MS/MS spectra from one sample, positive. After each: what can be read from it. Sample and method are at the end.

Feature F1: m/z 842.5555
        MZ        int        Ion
   101.097          9
   184.072        100 C5H15NO4P+
   185.077          9
   371.259          6 C24H35O3+
   651.497          7
   655.561         12
   657.578         13
   658.582          6
   701.541         11
   839.632          8
Which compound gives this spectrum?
Ion formula probably C45H81NO11P+. It comes off at 558 s.

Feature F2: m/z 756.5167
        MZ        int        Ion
   184.073        100 C5H15NO4P+
   575.503          3
   597.490         15
   598.491          8
   613.481         10
   614.487          6
Which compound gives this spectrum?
Ion formula probably C41H75NO9P+. It comes off at 558 s.

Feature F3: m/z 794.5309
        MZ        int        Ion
    86.097          3
   184.074        100
   185.076         13
   186.077          4
   606.557          4
   611.464         12
   612.469          6
   735.458          8 C39H69NaO9P+ (loss of C3H9N)
   736.462          4
   794.528          8 precursor
What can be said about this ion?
Ion formula probably C42H78NNaO9P+. Another ion of the same compound would help confirm this. It comes off at 561 s.

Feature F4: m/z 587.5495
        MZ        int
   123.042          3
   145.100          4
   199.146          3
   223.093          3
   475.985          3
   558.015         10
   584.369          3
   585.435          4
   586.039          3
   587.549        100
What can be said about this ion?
The ion is C36H72N2NaO2+. Another ion of the same compound would help confirm this. It comes off at 568 s.

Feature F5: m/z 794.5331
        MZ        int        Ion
   184.073        100 C5H15NO4P+
   185.076         12
   186.078          4
   317.249          5
   373.274          8 C24H37O3+
   606.555          5
   609.449          4
   653.514         12 C42H69O5+ (loss of C2H8NO4P)
   654.517          5
What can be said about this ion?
Ion formula probably C44H77NO9P+. It comes off at 569 s.

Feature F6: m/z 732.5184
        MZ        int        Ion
   184.073        100 C5H15NO4P+
   185.079          6
   261.221          8 C18H29O+
   304.262          6
   339.287         19
   573.489         98 C37H65O4+ (loss of C2H10NO5P)
   574.489         56
   575.496         17
   589.490         11
   591.567          6
What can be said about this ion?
Ion formula probably C39H75NO9P+. It comes off at 571 s.

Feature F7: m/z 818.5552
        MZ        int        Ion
   101.096         15  C6H13O+
   184.074        100 C5H15NO4P+
   265.182         10
   371.259         12 C24H35O3+
   577.447         35 C35H61O6+
   578.449         15
   627.500         21
   628.503         15
   677.534         38 C41H73O7+ (loss of C2H8NO4P)
   678.540         23 C41H74O7+•
What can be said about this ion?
Ion formula probably C43H81NO11P+. It comes off at 574 s.

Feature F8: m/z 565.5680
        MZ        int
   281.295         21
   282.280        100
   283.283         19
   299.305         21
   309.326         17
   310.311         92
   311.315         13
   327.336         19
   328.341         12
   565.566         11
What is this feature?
The ion is C36H73N2O2+. It comes off at 576 s.

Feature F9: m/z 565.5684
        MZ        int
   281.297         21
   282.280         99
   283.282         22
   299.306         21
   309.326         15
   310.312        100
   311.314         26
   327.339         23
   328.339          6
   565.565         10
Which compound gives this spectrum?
Ion formula probably C36H73N2O2+. This spectrum alone may not be enough to confirm it. It comes off at 578 s.

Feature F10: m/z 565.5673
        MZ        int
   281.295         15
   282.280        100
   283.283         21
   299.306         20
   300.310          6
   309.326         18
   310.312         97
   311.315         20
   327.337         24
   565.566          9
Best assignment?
Ion formula probably C36H73N2O2+. This spectrum alone may not be enough to confirm it. It comes off at 586 s.

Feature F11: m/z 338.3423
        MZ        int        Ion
    83.086         72   C6H11+
    95.086         57   C7H11+
    97.101         85   C7H13+
   100.076         53 C5H10NO+
   114.091         57 C6H12NO+
   121.101         62   C9H13+
   135.117        100  C10H15+
   149.132         74 C11H17+ (loss of C11H27NO)
   303.304         54 C22H39+ (loss of H2O + NH3)
   338.342         79 precursor
Identity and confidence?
C22H44NO+; most likely C22H43NO as [M+H]+. No structure assigned. It comes off at 588 s.

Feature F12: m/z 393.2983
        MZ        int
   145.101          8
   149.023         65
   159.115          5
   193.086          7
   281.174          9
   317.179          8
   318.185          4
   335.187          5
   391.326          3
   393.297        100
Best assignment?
Ion formula probably C22H42NaO4+. It comes off at 590 s.

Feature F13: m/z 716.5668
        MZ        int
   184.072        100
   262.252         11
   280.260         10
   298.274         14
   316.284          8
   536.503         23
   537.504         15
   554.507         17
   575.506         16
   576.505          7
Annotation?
Precursor loses C6H12O6 to 536.503. No confident formula. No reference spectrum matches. It comes off at 594 s.

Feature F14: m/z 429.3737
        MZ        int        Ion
   149.098         13
   163.111         14 C11H15O+
   165.091        100 C10H13O2+
   166.095          9
   177.093         17
   191.106         16 C12H15O2+
   205.122         19 C13H17O2+
   219.139         11
   427.311          5
   429.372          6 precursor
What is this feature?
The ion is C29H49O2+. This scan alone may not settle the call. It comes off at 640 s.
Structure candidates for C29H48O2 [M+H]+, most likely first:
C=C(C)CCCC(C)CCCC(C)CCCC1(C)CCc2c(C)c(O)c(C)c(C)c2O1 30%
C=C(C)C(CCC(C)CCCC(C)C)CCC1(C)CCc2c(C)c(O)c(C)c(C)c2O1 3%
none of these 67%

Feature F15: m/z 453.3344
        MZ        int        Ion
   179.067          3
   187.036        100 C9H8NaO3+
   188.041         11
   193.086          3
   205.044          6
   267.121          3
   451.229          4
   453.330         12 precursor
What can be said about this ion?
Ion formula probably C28H46NaO3+. It comes off at 645 s.
Structure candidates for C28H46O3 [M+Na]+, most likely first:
Cc1c(O)cc2c(c1C=O)OC(C)(CCCC(C)CCCC(C)CCCC(C)C)CC2 11%
Cc1cc(O)c(C=O)c2c1OC(C)(CCCC(C)CCCC(C)CCCC(C)C)CC2 10%
CC(=O)c1c(O)ccc2c1OC(C)(CCCC(C)CCCC(C)CCCC(C)C)CC2 6%
CC(=O)c1cc2c(cc1O)OC(C)(CCCC(C)CCCC(C)CCCC(C)C)CC2 4%
none of these 69%

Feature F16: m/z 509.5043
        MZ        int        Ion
   226.216         20 C14H28NO+
   253.267         17
   254.248         92 C16H32NO+
   255.252         16
   281.297         17
   282.279        100 C18H36NO+
   283.283         18
   299.306         12 C18H39N2O+
   310.309         19
   507.332         14
Identity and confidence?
Ion formula probably C32H65N2O2+. This scan alone may not settle the call. It comes off at 676 s.

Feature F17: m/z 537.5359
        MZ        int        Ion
   281.295         16 C18H37N2+
   282.279        100 C18H36NO+
   283.283         22
   299.306         26 C18H39N2O+
   300.310          5
   537.537          4 precursor
What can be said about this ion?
Tentatively N-[2-(hexadecanoylamino)ethyl]hexadecanamide, CCCCCCCCCCCCCCCC(=O)NCCNC(=O)CCCCCCCCCCCCCCC or a related isomer (C34H68N2O2, [M+H]+). Class: Fatty Acyls. It comes off at 725 s.
Structure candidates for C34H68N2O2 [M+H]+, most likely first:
N-[2-(hexadecanoylamino)ethyl]hexadecanamide, CCCCCCCCCCCCCCCC(=O)NCCNC(=O)CCCCCCCCCCCCCCC 68%
none of these 32%

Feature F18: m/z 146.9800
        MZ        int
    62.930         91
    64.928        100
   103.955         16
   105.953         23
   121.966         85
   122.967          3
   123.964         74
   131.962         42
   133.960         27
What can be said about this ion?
Likely inorganic or metal-containing ion. It comes off at 746 s.

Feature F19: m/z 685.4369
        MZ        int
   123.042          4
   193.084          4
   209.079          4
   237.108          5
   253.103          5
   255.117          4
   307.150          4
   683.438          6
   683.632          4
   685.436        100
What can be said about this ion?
Likely siloxane background ion. This scan alone may not settle the call. It comes off at 750 s.

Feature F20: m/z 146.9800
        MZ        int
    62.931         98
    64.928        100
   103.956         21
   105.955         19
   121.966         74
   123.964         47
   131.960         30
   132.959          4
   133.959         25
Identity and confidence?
Likely inorganic or metal-containing ion. It comes off at 776 s.

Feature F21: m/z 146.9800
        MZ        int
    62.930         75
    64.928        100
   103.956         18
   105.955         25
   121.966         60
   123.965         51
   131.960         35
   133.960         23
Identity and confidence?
Likely inorganic or metal-containing ion. It comes off at 777 s.

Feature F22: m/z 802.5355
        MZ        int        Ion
    86.097         14  C5H12N+
   146.982        100 C2H5NaO4P+
   597.489         30 C39H65O4+
   598.493         12
   619.469         82
   620.474         37
   621.483          9
   743.464         63 C41H69NaO8P+ (loss of C3H9N)
   744.467         35 C41H70NaO8P+•
   802.534         79 precursor
Annotation?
C44H78NNaO8P+; most likely C44H78NO8P as [M+Na]+. No structure assigned. It comes off at 784 s.

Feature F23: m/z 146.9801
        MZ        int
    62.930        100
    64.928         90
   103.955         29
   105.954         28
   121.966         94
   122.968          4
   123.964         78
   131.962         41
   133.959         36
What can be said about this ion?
Likely inorganic or metal-containing ion. It comes off at 787 s.

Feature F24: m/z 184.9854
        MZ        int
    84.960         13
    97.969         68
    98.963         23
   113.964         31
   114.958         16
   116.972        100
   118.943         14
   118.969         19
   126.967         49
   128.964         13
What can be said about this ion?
Likely inorganic or metal-containing ion. It comes off at 796 s.

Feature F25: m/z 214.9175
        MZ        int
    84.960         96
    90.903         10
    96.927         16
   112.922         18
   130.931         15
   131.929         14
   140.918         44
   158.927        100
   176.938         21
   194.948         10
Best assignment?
Likely inorganic or metal-containing ion. It comes off at 799 s.

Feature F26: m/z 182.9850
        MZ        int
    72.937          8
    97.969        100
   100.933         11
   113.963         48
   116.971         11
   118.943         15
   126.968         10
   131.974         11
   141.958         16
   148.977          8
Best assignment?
Likely inorganic or metal-containing ion. It comes off at 807 s.

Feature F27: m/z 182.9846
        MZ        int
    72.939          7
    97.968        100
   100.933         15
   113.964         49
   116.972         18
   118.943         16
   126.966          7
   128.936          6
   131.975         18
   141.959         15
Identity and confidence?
Likely inorganic or metal-containing ion. It comes off at 809 s.

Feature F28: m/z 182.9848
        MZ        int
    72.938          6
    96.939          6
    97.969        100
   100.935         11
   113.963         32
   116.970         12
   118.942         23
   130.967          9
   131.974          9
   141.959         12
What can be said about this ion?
Likely inorganic or metal-containing ion. It comes off at 817 s.

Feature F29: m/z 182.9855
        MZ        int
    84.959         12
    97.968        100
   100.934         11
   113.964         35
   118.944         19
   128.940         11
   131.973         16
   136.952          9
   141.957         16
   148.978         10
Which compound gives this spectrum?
Likely inorganic or metal-containing ion. It comes off at 829 s.

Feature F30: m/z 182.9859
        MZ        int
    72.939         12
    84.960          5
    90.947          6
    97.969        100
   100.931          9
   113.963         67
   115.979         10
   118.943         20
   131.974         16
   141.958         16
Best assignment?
Likely inorganic or metal-containing ion. It comes off at 838 s.

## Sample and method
Source given for the study: food metagenome
Instrument: maXis
Preparation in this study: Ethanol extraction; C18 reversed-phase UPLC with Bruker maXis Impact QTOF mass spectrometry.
Method: C18 RP-UPLC, Bruker maXis Impact QTOF
Material: food
Extract: ethanol
Project: ONR - Human Diet - QTOF
